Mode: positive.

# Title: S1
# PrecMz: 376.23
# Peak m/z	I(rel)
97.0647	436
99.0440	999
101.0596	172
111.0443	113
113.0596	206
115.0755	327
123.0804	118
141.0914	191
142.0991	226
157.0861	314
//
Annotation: Formula: undetermined. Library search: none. RT = 0.7 min

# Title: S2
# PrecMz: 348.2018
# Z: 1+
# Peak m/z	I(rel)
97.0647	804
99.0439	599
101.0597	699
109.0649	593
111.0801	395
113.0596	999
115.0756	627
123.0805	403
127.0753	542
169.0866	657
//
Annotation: Formula: undetermined. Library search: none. RT = 0.8 min

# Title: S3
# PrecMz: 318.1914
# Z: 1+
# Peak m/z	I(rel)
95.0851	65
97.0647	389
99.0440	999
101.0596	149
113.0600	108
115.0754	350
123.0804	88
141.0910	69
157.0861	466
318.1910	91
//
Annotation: By mass alone: 95.0851 C7H11+. Formula: undetermined. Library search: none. RT = 1.6 min

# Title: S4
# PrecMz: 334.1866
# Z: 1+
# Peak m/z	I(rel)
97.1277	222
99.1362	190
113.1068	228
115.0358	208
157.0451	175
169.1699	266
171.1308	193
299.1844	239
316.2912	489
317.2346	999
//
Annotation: By mass alone: 169.1699 C10H21N2+, 113.1068 C6H13N2+. Formula: undetermined. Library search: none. RT = 0.4 min

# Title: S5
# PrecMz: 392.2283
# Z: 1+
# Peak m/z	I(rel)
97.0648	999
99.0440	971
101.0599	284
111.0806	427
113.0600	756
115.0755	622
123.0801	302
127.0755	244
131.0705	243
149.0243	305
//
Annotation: Formula: undetermined. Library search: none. RT = 1.6 min

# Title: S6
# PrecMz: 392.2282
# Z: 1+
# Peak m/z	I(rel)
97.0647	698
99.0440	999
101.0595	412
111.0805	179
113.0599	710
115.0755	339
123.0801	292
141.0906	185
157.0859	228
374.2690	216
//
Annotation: Formula: undetermined. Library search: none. RT = 0.7 min

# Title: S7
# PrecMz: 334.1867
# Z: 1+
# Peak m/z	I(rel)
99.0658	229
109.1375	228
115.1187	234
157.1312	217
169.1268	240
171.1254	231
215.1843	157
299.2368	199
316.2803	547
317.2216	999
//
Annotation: By mass alone: 99.0658 C3H7N4+. Formula: undetermined. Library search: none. RT = 1.8 min

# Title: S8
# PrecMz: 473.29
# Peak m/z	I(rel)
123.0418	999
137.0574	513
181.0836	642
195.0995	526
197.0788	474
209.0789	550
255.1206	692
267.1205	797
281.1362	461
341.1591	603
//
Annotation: Formula: undetermined. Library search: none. RT = 1.3 min

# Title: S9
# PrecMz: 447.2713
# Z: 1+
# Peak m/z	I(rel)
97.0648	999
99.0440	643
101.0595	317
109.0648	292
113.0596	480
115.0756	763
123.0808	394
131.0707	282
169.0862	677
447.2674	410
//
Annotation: Formula: undetermined. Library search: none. RT = 0.9 min

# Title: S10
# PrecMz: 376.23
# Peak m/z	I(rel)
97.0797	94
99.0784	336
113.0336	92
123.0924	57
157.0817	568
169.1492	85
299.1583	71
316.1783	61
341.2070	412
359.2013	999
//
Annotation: By mass alone: 123.0924 C7H11N2+, 113.0336 C4H5N2O2+. Formula: undetermined. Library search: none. RT = 0.3 min

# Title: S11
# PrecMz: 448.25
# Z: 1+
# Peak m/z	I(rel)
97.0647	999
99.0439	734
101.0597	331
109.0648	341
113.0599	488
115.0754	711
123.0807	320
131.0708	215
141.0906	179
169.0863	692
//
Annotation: By mass alone: 131.0708 C6H11O3+. Formula: undetermined. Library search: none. RT = 1.5 min

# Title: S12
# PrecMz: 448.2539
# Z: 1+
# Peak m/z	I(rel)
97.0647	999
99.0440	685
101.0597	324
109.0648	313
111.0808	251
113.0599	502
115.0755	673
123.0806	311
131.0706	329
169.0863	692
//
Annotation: Formula: undetermined. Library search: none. RT = 1.7 min

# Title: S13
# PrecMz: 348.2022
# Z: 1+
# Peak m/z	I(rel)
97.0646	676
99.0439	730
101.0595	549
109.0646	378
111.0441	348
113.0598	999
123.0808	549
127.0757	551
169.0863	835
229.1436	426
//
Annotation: Formula: undetermined. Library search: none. RT = 1.5 min

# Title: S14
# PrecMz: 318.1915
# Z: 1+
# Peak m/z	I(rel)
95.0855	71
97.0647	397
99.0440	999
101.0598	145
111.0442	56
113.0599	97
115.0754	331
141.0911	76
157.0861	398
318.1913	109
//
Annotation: By mass alone: 95.0855 C7H11+. Formula: undetermined. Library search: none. RT = 1.8 min

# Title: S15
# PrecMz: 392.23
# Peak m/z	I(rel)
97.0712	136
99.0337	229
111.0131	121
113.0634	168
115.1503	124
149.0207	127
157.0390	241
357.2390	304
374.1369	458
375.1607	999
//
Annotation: Formula: undetermined. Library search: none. RT = 0.9 min

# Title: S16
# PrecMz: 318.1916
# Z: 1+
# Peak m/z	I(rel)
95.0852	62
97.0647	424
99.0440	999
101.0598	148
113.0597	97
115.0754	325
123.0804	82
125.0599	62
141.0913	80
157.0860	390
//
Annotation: By mass alone: 95.0852 C7H11+. Formula: undetermined. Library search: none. RT = 0.4 min

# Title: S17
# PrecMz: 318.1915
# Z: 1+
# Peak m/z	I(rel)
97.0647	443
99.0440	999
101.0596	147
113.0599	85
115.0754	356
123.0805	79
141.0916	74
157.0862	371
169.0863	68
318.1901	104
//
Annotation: By mass alone: 141.0916 C8H13O2+. Formula: undetermined. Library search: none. RT = 1.0 min

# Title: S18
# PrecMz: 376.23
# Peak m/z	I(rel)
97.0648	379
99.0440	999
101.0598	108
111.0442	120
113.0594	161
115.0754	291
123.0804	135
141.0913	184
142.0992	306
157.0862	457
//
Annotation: Formula: undetermined. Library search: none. RT = 1.1 min

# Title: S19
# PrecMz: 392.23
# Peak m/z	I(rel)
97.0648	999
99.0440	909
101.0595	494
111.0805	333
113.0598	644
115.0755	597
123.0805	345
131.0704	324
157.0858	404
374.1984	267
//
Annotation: Formula: undetermined. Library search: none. RT = 0.9 min

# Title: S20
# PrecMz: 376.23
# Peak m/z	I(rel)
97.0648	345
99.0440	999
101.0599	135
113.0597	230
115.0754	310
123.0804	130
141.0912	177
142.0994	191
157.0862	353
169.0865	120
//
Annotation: Formula: undetermined. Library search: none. RT = 1.5 min

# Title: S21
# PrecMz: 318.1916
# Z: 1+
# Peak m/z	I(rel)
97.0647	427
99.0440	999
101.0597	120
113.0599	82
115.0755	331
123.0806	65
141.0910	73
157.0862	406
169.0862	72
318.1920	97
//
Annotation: Formula: undetermined. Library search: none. RT = 0.6 min

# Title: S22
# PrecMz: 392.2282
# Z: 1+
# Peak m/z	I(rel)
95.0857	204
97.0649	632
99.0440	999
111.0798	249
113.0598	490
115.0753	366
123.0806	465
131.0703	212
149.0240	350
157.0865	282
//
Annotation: By mass alone: 157.0865 C8H13O3+, 95.0857 C7H11+. Formula: undetermined. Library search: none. RT = 1.4 min

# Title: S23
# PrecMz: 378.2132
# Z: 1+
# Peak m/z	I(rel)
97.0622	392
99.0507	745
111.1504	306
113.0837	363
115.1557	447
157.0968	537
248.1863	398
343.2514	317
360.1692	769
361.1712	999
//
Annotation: Formula: undetermined. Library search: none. RT = 1.0 min

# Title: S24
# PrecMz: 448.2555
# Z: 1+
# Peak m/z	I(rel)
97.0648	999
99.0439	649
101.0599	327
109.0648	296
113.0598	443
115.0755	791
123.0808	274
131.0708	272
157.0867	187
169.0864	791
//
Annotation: By mass alone: 157.0867 C8H13O3+, 131.0708 C6H11O3+. Formula: undetermined. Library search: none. RT = 0.5 min

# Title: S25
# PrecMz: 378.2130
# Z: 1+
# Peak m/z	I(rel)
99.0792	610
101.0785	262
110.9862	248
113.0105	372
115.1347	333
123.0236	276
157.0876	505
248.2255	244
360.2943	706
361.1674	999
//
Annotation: Formula: undetermined. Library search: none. RT = 0.4 min

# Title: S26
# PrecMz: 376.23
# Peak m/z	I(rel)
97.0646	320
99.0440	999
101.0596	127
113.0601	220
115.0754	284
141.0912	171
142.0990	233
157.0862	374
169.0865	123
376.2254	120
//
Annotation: Formula: undetermined. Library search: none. RT = 1.7 min

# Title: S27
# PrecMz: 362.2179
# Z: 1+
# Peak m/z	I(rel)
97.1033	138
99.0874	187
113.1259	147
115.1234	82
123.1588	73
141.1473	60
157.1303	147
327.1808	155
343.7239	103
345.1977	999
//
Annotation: By mass alone: 115.1234 C6H15N2+. Formula: undetermined. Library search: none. RT = 1.2 min

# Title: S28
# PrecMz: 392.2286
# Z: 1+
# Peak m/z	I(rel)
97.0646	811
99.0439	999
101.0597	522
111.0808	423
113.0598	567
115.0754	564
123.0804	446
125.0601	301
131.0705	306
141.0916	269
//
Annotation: By mass alone: 141.0916 C8H13O2+. Formula: undetermined. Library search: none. RT = 1.8 min

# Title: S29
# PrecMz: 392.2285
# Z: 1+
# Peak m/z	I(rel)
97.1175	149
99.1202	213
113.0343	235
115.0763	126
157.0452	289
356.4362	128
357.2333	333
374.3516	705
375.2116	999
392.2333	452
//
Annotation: By mass alone: 115.0763 C6H11O2+, 113.0343 C4H5N2O2+. Formula: undetermined. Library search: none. RT = 1.2 min

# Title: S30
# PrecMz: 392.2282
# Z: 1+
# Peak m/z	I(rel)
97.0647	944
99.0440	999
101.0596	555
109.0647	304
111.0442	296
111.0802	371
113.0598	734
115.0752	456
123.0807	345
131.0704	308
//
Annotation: Formula: undetermined. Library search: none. RT = 1.0 min

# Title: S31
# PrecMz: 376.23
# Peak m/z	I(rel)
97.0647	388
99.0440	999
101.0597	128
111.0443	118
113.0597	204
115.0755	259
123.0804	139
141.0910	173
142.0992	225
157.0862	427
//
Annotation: Formula: undetermined. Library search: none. RT = 1.0 min

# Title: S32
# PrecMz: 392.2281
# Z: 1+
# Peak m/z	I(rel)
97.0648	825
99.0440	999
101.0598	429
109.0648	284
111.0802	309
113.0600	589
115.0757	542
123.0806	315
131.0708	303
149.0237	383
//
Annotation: By mass alone: 131.0708 C6H11O3+. Formula: undetermined. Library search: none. RT = 0.5 min

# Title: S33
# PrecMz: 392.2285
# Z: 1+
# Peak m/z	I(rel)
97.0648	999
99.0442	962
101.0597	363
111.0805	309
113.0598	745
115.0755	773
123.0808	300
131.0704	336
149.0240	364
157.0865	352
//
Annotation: By mass alone: 157.0865 C8H13O3+. Formula: undetermined. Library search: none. RT = 1.2 min

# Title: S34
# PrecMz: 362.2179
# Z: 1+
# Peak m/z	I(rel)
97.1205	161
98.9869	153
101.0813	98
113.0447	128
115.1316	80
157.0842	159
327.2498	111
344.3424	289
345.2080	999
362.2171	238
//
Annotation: By mass alone: 101.0813 C3H9N4+. Formula: undetermined. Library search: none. RT = 1.0 min

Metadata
Acquired on: LTQ Velos ETD
Run type: blank
Method: LC-MS/MS lipidomics positive mode
Study: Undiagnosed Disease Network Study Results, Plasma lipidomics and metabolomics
